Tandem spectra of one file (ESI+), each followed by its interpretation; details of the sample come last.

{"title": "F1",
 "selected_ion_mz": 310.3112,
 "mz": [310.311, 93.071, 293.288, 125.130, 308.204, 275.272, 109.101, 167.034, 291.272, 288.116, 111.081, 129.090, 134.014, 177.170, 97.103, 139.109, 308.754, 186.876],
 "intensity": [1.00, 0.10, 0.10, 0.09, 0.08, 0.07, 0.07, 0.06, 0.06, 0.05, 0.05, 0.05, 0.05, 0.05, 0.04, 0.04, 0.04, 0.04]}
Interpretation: Best ion formula, uncertain: C20H40NO+. Observed at 10.7 min.

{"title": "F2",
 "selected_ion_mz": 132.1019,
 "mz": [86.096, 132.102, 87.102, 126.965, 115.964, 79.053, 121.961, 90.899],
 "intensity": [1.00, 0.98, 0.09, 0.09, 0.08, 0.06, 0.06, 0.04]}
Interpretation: C6H14NO2+; most likely C6H13NO2 as [M+H]+. No structure assigned. Class: Carboxylic acids and derivatives. This scan alone may not settle the call. Observed at 10.7 min.
Annotated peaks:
132.102 C6H14NO2+ (precursor)
86.096 C5H12N+ (loss of CH2O2)
Structure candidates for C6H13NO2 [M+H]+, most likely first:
Leucine, CC(C)CC(N)C(=O)O: 47%
Isoleucine, CCC(C)C(N)C(=O)O: 6%
something else: 47%

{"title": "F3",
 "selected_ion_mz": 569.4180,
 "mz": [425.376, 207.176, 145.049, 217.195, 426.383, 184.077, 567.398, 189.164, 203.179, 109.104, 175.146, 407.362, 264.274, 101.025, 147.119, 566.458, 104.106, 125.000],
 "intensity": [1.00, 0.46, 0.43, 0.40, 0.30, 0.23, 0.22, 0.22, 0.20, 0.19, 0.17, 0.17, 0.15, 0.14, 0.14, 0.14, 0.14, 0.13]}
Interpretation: Best ion formula, uncertain: C36H57O5+. This scan alone may not settle the call. Observed at 10.7 min.

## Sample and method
Species: Mus musculus
Mass spectrometer: maXis
Preparation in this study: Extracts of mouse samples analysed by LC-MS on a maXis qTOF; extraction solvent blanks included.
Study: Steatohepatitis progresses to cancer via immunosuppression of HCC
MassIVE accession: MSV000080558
